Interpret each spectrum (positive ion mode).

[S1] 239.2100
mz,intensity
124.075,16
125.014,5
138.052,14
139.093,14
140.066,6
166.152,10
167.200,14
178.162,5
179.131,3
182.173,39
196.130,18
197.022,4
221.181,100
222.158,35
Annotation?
The ion is C14H27N2O+. A better scan would help confirm this. Some main peaks are unassigned, so the spectrum may be mixed. RT 46.1 min.

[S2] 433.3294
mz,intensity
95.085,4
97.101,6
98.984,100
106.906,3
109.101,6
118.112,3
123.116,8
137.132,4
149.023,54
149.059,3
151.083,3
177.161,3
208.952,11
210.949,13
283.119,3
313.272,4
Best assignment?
Tentative composition C27H45O4+. Some main peaks are unassigned, so the spectrum may be mixed. RT 47.5 min.

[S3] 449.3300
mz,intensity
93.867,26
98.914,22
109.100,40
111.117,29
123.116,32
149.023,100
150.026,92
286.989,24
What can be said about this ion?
Small ions: 123.116 C9H15+, 111.117 C8H15+, 109.100 C8H13+. No confident formula. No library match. RT 47.5 min.

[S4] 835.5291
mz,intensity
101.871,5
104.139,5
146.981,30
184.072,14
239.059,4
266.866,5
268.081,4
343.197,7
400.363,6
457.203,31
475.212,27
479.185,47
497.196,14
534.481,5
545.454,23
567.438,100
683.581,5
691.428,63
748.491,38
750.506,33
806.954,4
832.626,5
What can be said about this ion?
Tentative composition C43H80O13P+. Another ion of the same compound would help confirm this. RT 47.9 min.

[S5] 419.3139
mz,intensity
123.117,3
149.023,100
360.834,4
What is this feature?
Ion C26H43O4+, likely [M+H]+ of C26H42O4; structure open. Class: Benzene and substituted derivatives. RT 45.3 min.
Annotated peaks: 149.023 C8H5O3+
Ranked candidates for C26H42O4 [M+H]+: Diisononyl phthalate, CC(C)CCCCCCOC(=O)c1ccccc1C(=O)OCCCCCCC(C)C: 0.30; 2-(16-methylheptadecoxycarbonyl)benzoic acid, CC(C)CCCCCCCCCCCCCCCOC(=O)c1ccccc1C(=O)O: 0.05; Octyl decyl phthalate, CCCCCCCCCCOC(=O)c1ccccc1C(=O)OCCCCCCCC: 0.03; other: 0.62

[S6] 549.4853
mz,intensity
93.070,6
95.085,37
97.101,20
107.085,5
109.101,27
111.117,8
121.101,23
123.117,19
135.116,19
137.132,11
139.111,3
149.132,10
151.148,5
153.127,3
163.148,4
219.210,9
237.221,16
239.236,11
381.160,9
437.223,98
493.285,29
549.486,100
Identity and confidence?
Small ions: 149.132 C11H17+, 137.132 C10H17+, 135.116 C10H15+, 123.117 C9H15+, 121.101 C9H13+, 111.117 C8H15+, 109.101 C8H13+, 97.101 C7H13+, 95.085 C7H11+, 93.070 C7H9+. No confident formula. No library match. RT 46.4 min.

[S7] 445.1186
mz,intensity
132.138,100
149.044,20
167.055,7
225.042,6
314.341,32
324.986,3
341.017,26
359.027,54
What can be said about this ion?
Likely siloxane background ion. RT 45.2 min.

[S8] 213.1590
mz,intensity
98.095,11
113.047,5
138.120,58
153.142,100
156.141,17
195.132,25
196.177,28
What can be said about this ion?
Tentative composition C11H21N2O2+. Some main peaks are unassigned, so the spectrum may be mixed. RT 45.9 min.

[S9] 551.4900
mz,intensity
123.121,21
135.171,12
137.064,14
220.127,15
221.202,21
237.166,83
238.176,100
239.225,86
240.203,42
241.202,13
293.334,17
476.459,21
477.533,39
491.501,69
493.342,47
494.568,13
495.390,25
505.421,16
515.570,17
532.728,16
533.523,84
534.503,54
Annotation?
Mass differences fit C2H5NO2 to 476.459. No confident formula. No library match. RT 46.2 min.

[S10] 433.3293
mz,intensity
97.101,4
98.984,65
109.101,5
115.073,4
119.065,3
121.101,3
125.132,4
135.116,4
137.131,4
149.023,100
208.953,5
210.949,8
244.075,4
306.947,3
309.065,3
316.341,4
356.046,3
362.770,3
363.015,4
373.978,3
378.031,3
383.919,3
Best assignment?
Tentative composition C27H45O4+. RT 45.3 min.
Annotated peaks: 149.023 C8H5O3+; 137.131 C10H17+; 125.132 C9H17+; 109.101 C8H13+; 97.101 C7H13+
Ranked candidates for C27H44O4 [M+H]+: 2-O-decyl 1-O-nonyl benzene-1,2-dicarboxylate, CCCCCCCCCCOC(=O)c1ccccc1C(=O)OCCCCCCCCC: 0.16; other: 0.84

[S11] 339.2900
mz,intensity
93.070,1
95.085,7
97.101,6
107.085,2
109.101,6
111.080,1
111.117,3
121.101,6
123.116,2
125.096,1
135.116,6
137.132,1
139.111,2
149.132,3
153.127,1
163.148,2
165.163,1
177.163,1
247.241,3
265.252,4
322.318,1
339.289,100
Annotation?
Ion C21H39O3+, likely [M+H-H2O]+ of C21H40O4; structure open. RT 47.7 min.
Annotated peaks: 339.289 C21H39O3+ precursor; 265.252 C18H33O+ (loss of C3H6O2); 247.241 C18H31+ (loss of C3H8O3); 177.163 C13H21+; 165.163 C12H21+; 163.148 C12H19+; 153.127 C10H17O+; 149.132 C11H17+; 139.111 C9H15O+; 137.132 C10H17+; 135.116 C10H15+; 125.096 C8H13O+; 123.116 C9H15+; 121.101 C9H13+; 111.117 C8H15+; 111.080 C7H11O+; 109.101 C8H13+; 107.085 C8H11+; 97.101 C7H13+; 95.085 C7H11+; 93.070 C7H9+

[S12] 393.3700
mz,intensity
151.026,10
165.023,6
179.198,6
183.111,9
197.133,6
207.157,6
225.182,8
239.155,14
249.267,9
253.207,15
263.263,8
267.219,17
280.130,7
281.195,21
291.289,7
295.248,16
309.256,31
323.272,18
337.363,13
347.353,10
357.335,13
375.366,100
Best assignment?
Tentative composition C26H49O2+. Some main peaks are unassigned, so the spectrum may be mixed. RT 47.6 min.

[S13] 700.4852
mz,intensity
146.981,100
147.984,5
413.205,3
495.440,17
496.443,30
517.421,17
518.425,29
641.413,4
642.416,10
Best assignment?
Probably PC 28:0, C36H72NO8P, as [M+Na]+. RT 47.0 min.
Annotated peaks: 641.413 C33H63NaO8P+ (loss of C3H9N); 495.440 C31H59O4+; 146.981 C2H5NaO4P+

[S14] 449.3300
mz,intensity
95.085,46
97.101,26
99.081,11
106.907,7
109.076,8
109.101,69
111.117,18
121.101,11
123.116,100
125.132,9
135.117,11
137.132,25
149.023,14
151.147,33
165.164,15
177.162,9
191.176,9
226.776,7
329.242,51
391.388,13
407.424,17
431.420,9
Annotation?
Small ions: 165.164 C12H21+, 151.147 C11H19+, 137.132 C10H17+, 135.117 C10H15+, 125.132 C9H17+, 123.116 C9H15+, 121.101 C9H13+, 111.117 C8H15+, 109.101 C8H13+, 109.076 C6H9N2+, 97.101 C7H13+, 95.085 C7H11+. No confident formula. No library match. RT 46.4 min.

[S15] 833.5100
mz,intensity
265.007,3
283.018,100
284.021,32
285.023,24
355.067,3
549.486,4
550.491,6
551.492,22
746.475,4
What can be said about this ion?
Tentative composition C41H79NaO13P+. Class: Glycerophospholipids. RT 45.8 min.
Annotated peaks: 283.018 C6H13NaO9P+

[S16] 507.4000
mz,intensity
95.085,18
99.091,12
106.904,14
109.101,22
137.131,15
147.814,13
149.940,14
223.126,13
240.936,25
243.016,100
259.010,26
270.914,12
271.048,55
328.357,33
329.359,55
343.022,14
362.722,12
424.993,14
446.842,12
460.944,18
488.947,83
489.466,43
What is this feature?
Small ions: 109.101 C8H13+, 99.091 C5H11N2+, 95.085 C7H11+. No confident formula. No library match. RT 47.4 min.

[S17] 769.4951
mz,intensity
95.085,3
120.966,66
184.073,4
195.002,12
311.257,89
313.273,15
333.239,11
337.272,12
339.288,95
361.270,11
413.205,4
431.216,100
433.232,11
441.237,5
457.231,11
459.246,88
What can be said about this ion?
Tentative composition C40H75NaO10P+. Class: Glycerophospholipids. RT 45.7 min.
Annotated peaks: 459.246 C21H41NaO7P+; 457.231 C21H39NaO7P+; 431.216 C19H37NaO7P+; 361.270 C21H38NaO3+; 339.288 C21H39O3+; 337.272 C21H37O3+; 333.239 C19H34NaO3+; 313.273 C19H37O3+; 311.257 C19H35O3+; 195.002 C3H9NaO6P+

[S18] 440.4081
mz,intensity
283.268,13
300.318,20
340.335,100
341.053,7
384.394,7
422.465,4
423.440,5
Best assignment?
The ion is C27H54NO3+. A better scan would help confirm this. RT 46.1 min.

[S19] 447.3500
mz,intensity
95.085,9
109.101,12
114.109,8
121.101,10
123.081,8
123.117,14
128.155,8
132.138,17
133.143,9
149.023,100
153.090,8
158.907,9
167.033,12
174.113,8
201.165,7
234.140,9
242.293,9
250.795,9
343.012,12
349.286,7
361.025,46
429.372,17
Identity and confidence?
Small ions: 132.138 C7H18NO+, 123.117 C9H15+, 123.081 C8H11O+, 121.101 C9H13+, 109.101 C8H13+, 95.085 C7H11+. No confident formula. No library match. RT 46.0 min.

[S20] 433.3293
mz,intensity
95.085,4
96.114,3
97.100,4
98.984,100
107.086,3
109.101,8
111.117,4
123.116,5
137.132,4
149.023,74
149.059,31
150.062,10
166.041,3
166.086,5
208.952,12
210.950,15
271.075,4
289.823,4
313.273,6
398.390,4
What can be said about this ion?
Tentative composition C27H45O4+. RT 46.4 min.

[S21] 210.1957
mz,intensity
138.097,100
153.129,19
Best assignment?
The ion is C12H24N3+. A better scan would help confirm this. Some main peaks are unassigned, so the spectrum may be mixed. RT 47.9 min.

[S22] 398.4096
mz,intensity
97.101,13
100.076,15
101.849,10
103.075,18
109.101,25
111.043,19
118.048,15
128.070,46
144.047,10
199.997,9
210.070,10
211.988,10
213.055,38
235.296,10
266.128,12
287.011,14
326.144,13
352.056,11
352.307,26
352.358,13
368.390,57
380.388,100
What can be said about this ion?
Small ions: 109.101 C8H13+, 100.076 C5H10NO+, 97.101 C7H13+. No confident formula. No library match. RT 46.6 min.

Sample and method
Organism: Homo sapiens
Acquired on: LTQ Orbitrap Velos
Run details: method: lipidomics, positive mode, LTQ Orbitrap Velos, HSS T3 column; treatment: mock infection; extract: MPLEx chloroform/methanol, organic phase; time: 12 h; material: primary human airway epithelial cells
Title: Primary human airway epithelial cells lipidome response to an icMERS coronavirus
